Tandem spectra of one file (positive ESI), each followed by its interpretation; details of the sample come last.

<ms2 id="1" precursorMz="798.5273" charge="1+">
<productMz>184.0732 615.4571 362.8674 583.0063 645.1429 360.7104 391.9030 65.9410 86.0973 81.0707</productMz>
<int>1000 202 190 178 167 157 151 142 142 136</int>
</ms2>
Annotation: Best ion formula, uncertain: C41H78NNaO10P+. Another ion of the same compound would help confirm this. RT 2.0 min. Energy setting: 30.
Peak formulas, by exact mass: m/z 184.0732 C9H12O4+• | m/z 86.0973 C5H12N+ | m/z 81.0707 C6H9+

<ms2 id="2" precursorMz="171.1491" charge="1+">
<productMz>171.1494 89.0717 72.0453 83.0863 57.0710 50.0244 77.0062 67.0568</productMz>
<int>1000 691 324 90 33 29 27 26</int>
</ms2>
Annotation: C9H19N2O+; most likely C9H18N2O as [M+H]+. No structure assigned. RT 1.7 min. Energy setting: 30.
Possible structures for C9H18N2O [M+H]+ (probability): 3-Cyclohexyl-1,1-dimethylurea, CN(C)C(=O)NC1CCCCC1 (0.28) | something else (0.72)
Peak formulas, by exact mass: m/z 171.1494 C9H19N2O+ precursor | m/z 89.0717 C3H9N2O+ loss of C6H10 | m/z 83.0863 C6H11+ loss of C3H8N2O | m/z 72.0453 C3H6NO+ loss of C6H13N | m/z 57.0710 C4H9+

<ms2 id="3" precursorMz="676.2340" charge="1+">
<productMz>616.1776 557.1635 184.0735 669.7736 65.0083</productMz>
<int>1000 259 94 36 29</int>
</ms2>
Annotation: Candidate ion formulas, none certain: C43H34NO7+ 0.16. RT 1.9 min. Energy setting: 30.

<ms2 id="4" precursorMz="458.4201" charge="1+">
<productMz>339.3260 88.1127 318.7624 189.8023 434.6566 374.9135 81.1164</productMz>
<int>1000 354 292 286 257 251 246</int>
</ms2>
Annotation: Best ion formula, uncertain: C27H56NO4+. RT 2.1 min. Energy setting: 30.
Peak formulas, by exact mass: m/z 339.3260 C22H43O2+ | m/z 88.1127 C5H14N+

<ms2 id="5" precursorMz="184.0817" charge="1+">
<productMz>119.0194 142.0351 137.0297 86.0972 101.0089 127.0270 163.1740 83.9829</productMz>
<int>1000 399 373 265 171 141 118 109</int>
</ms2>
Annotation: Losses from the precursor: C3H6 to 142.0351. Small ions: 86.0972 C5H12N+. RT 1.8 min. Energy setting: 30.

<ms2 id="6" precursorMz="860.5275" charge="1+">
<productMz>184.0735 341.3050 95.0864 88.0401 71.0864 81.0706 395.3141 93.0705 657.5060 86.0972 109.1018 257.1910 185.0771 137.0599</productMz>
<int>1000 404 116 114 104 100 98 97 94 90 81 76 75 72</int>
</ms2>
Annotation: Best ion formula, uncertain: C44H79NO13P+. RT 2.0 min. Energy setting: 30.
Peak formulas, by exact mass: m/z 657.5060 C41H70O4P+ | m/z 257.1910 C18H25O+ | m/z 184.0735 C5H15NO4P+ | m/z 137.0599 C8H9O2+ | m/z 109.1018 C8H13+ | m/z 95.0864 C7H11+ | m/z 93.0705 C7H9+ | m/z 88.0401 C3H6NO2+ | m/z 86.0972 C5H12N+ | m/z 81.0706 C6H9+ | m/z 71.0864 C5H11+

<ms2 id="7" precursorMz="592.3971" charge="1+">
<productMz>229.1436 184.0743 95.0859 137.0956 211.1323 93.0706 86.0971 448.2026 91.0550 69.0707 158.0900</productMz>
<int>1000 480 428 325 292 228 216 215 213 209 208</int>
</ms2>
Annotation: Best ion formula, uncertain: C30H59NO8P+. A better scan would help confirm this. RT 1.8 min. Energy setting: 30.
Peak formulas, by exact mass: m/z 229.1436 C12H21O4+ | m/z 184.0743 C5H15NO4P+ | m/z 95.0859 C7H11+ | m/z 93.0706 C7H9+ | m/z 91.0550 C7H7+ | m/z 86.0971 C5H12N+ | m/z 69.0707 C5H9+

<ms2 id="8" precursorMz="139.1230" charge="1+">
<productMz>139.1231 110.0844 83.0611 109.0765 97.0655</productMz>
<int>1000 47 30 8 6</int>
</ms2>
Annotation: C8H15N2+; most likely C8H14N2 as [M+H]+. No structure assigned. RT 2.0 min. Energy setting: 30.
Peak formulas, by exact mass: m/z 139.1231 C8H15N2+ precursor | m/z 109.0765 C6H9N2+ loss of C2H6 | m/z 83.0611 C4H7N2+ loss of C4H8

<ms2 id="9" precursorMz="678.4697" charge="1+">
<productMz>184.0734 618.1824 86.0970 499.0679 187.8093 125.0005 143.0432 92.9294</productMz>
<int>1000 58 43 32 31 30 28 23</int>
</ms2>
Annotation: C35H69NO9P+; most likely C35H68NO9P as [M+H]+. No structure assigned. RT 1.8 min. Energy setting: 30.
Peak formulas, by exact mass: m/z 184.0734 C5H15NO4P+ | m/z 86.0970 C5H12N+

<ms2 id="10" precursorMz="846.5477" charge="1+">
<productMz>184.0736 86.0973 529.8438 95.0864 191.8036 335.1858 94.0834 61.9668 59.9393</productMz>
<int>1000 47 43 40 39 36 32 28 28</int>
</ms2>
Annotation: Best ion formula, uncertain: C44H81NO12P+. A better scan would help confirm this. RT 2.0 min. Energy setting: 30.
Possible structures for C44H80NO12P [M+H]+ (probability): CCCCCCCCCCCCCCCC(=O)OCC(COP(=O)([O-])OCC[N+](C)(C)C)OC(=O)CCCC=CCC1C2CC(OO2)C1C=CC(CCCCC)OO (0.07) | CCCCCCC=CCCCCCCCC(=O)OC(COC(=O)CCCCC(=O)CC1C(O)CC(O)C1C=CC(O)CCCCC)COP(=O)([O-])OCC[N+](C)(C)C (0.04) | CCCCCCC=CCCCCCCCC(=O)OCC(COP(=O)([O-])OCC[N+](C)(C)C)OC(=O)CCCCC(=O)CC1C(O)CC(O)C1C=CC(O)CCCCC (0.03) | CCC=CCC(O)C=CC1OC(O)CC(O)C1CC=CCCCC(=O)OC(COC(=O)CCCCCCCCCCCCCCC)COP(=O)([O-])OCC[N+](C)(C)C (0.03) | something else (0.83)
Peak formulas, by exact mass: m/z 184.0736 C5H15NO4P+ | m/z 86.0973 C5H12N+

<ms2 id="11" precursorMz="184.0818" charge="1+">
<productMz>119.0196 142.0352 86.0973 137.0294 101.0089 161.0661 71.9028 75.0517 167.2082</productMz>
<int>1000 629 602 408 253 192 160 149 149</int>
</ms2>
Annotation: Losses from the precursor: C3H6 to 142.0352. Small ions: 86.0973 C5H12N+. RT 2.1 min. Energy setting: 30.

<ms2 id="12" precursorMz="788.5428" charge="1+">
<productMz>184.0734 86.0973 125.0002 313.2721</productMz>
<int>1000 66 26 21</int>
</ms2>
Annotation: Probably PS 36:2, C42H78NO10P, as [M+H]+. RT 1.9 min. Energy setting: 30.
Peak formulas, by exact mass: m/z 184.0734 C5H15NO4P+ | m/z 86.0973 C5H12N+

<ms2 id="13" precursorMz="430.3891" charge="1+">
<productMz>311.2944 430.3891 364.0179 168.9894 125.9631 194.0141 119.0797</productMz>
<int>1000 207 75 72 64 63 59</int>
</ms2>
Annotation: Ion formula C25H52NO4+; adduct and structure open. A better scan would help confirm this. RT 1.9 min. Energy setting: 30.

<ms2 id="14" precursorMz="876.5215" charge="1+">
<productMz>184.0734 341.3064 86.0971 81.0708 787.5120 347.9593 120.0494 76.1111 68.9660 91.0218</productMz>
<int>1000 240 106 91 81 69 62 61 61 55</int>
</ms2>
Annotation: Small ions: 86.0971 C5H12N+, 81.0708 C6H9+. RT 2.0 min. Energy setting: 30.

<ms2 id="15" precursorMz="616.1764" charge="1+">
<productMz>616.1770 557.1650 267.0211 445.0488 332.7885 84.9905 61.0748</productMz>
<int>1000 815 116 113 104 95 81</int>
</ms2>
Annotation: Candidate ion formulas, none certain: C24H36NNaO14P+ 0.09. RT 1.9 min. Energy setting: 30.

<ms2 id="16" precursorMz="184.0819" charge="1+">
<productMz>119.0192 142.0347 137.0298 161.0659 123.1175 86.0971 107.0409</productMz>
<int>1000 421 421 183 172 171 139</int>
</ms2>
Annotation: Losses from the precursor: C3H6 to 142.0347. RT 1.9 min. Energy setting: 30.

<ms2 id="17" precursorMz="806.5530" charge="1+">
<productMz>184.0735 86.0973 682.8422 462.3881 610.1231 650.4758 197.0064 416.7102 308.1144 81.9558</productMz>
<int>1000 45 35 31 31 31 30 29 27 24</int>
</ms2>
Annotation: Best ion formula, uncertain: C42H81NO11P+. RT 2.0 min. Energy setting: 30.
Peak formulas, by exact mass: m/z 184.0735 C5H15NO4P+ | m/z 86.0973 C5H12N+

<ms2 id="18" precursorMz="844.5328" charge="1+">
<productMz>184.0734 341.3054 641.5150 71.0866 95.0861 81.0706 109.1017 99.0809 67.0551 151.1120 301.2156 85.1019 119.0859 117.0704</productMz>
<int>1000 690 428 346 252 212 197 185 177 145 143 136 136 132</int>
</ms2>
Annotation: Probably PS 38:4;O2, C44H78NO12P, as [M+H]+. RT 2.1 min. Energy setting: 30.
Peak formulas, by exact mass: m/z 341.3054 C21H41O3+ | m/z 184.0734 C5H15NO4P+ | m/z 151.1120 C10H15O+ | m/z 119.0859 C9H11+ | m/z 117.0704 C9H9+ | m/z 109.1017 C8H13+ | m/z 99.0809 C6H11O+ | m/z 95.0861 C7H11+ | m/z 85.1019 C6H13+ | m/z 81.0706 C6H9+ | m/z 71.0866 C5H11+ | m/z 67.0551 C5H7+

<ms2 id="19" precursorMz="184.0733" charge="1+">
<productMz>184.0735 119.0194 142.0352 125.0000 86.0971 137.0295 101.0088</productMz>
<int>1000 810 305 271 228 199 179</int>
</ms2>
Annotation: Ion formula C5H15NO4P+; adduct and structure open. A better scan would help confirm this. The spectrum may be mixed. RT 2.1 min. Energy setting: 30.

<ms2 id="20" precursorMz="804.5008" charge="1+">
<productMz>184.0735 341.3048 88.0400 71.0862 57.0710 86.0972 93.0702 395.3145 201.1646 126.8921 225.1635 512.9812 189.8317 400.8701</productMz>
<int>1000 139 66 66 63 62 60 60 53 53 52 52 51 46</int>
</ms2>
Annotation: Small ions: 93.0702 C7H9+, 88.0400 C3H6NO2+, 86.0972 C5H12N+, 71.0862 C5H11+. RT 2.1 min. Energy setting: 30.

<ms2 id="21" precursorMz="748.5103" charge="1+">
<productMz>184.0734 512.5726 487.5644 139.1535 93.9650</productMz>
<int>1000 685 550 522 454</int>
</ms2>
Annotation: Probably PS 33:1, C39H74NO10P, as [M+H]+. RT 2.0 min. Energy setting: 30.

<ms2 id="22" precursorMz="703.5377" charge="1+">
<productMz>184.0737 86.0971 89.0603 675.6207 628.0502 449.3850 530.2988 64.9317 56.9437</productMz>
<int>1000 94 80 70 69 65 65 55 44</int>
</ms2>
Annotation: A weak lead: SM 33:2;O3, C38H75N2O7P, [M+H]+. RT 2.0 min. Energy setting: 30.
Peak formulas, by exact mass: m/z 184.0737 C5H15NO4P+ | m/z 86.0971 C5H12N+

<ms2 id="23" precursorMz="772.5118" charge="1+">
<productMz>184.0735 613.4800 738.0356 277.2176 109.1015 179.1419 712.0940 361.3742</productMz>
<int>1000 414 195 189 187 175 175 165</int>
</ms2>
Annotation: C41H75NO10P+; most likely C41H74NO10P as [M+H]+. No structure assigned. RT 1.9 min. Energy setting: 30.
Peak formulas, by exact mass: m/z 613.4800 C39H66O3P+ | m/z 277.2176 C18H29O2+ | m/z 184.0735 C5H15NO4P+ | m/z 109.1015 C8H13+

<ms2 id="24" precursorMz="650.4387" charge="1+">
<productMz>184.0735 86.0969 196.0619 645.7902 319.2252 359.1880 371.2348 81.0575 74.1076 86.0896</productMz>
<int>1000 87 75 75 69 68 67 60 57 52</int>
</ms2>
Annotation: A weak lead: PC 25:1;O, C33H64NO9P, [M+H]+. RT 1.7 min. Energy setting: 30.
Peak formulas, by exact mass: m/z 371.2348 C20H36O4P+ | m/z 196.0619 C9H10NO4+ | m/z 184.0735 C5H15NO4P+ | m/z 86.0969 C5H12N+

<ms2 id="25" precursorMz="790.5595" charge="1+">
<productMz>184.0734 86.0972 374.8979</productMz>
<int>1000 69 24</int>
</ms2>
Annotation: Probably PC 34:2;O2, C42H80NO10P, as [M+H]+. RT 1.8 min. Energy setting: 30.
Peak formulas, by exact mass: m/z 184.0734 C5H15NO4P+ | m/z 86.0972 C5H12N+

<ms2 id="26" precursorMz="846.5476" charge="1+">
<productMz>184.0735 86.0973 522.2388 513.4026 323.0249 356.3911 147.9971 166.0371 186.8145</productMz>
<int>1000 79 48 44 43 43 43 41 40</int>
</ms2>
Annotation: C44H81NO12P+; most likely C44H80NO12P as [M+H]+. No structure assigned. RT 1.7 min. Energy setting: 30.
Possible structures for C44H80NO12P [M+H]+ (probability): CCCCCCC=CCCCCCCCC(=O)OC(COC(=O)CCCCC(=O)CC1C(O)CC(O)C1C=CC(O)CCCCC)COP(=O)([O-])OCC[N+](C)(C)C (0.09) | CCCCCCCCCCCCCCCC(=O)OCC(COP(=O)([O-])OCC[N+](C)(C)C)OC(=O)CCCC=CCC1C2CC(OO2)C1C=CC(CCCCC)OO (0.05) | CCCCCCC=CCCCCCCCC(=O)OCC(COP(=O)([O-])OCC[N+](C)(C)C)OC(=O)CCCCC(=O)CC1C(O)CC(O)C1C=CC(O)CCCCC (0.04) | CCC=CCC(O)C=CC1OC(O)CC(O)C1CC=CCCCC(=O)OC(COC(=O)CCCCCCCCCCCCCCC)COP(=O)([O-])OCC[N+](C)(C)C (0.04) | CCCCCCC=CCCCCCCCC(=O)OCC(COP(=O)([O-])OCC[N+](C)(C)C)OC(=O)CCCC=CCC1C(O)CC(O)OC1C=CC(O)CCCCC (0.03) | something else (0.75)
Peak formulas, by exact mass: m/z 356.3911 C23H50NO+ | m/z 184.0735 C5H15NO4P+ | m/z 86.0973 C5H12N+

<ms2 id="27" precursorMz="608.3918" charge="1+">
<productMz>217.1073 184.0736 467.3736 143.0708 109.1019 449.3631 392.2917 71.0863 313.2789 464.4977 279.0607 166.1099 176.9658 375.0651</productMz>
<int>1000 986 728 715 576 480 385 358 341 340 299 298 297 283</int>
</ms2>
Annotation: Best ion formula, uncertain: C30H59NO9P+. RT 1.7 min. Energy setting: 30.
Peak formulas, by exact mass: m/z 467.3736 C28H51O5+ | m/z 449.3631 C28H49O4+ | m/z 313.2789 C22H35N+• | m/z 217.1073 C10H17O5+ | m/z 184.0736 C5H15NO4P+ | m/z 143.0708 C7H11O3+ | m/z 109.1019 C8H13+ | m/z 71.0863 C5H11+

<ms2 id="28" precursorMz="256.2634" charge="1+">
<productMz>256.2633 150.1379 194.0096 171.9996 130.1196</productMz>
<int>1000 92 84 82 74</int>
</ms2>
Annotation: Ion formula C16H34NO+; adduct and structure open. A better scan would help confirm this. RT 2.0 min. Energy setting: 30.

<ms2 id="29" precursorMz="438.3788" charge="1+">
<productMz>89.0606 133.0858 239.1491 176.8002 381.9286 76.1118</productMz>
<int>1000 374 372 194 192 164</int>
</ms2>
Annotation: C23H52NO6+; most likely C23H48O6 as [M+NH4]+. No structure assigned. A better scan would help confirm this. RT 2.0 min. Energy setting: 30.
Possible structures for C23H48O6 [M+NH4]+ (probability): 2-[2-[2-[2-(2-tridecoxyethoxy)ethoxy]ethoxy]ethoxy]ethanol, CCCCCCCCCCCCCOCCOCCOCCOCCOCCO (0.30) | something else (0.70)
Peak formulas, by exact mass: m/z 239.1491 C10H23O6+

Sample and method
Species: Homo sapiens
Acquired on: Thermo Q Exactive Orbitrap
Method: reversed-phase C18, positive mode
Material: whole blood
Extract: methanol
Clinical group: healthy control
This injection: sample source: Whole blood; chromatography: Reversed phase; Phenomenex Kinetex C18 (30 x 2.1mm,1.7um)
Data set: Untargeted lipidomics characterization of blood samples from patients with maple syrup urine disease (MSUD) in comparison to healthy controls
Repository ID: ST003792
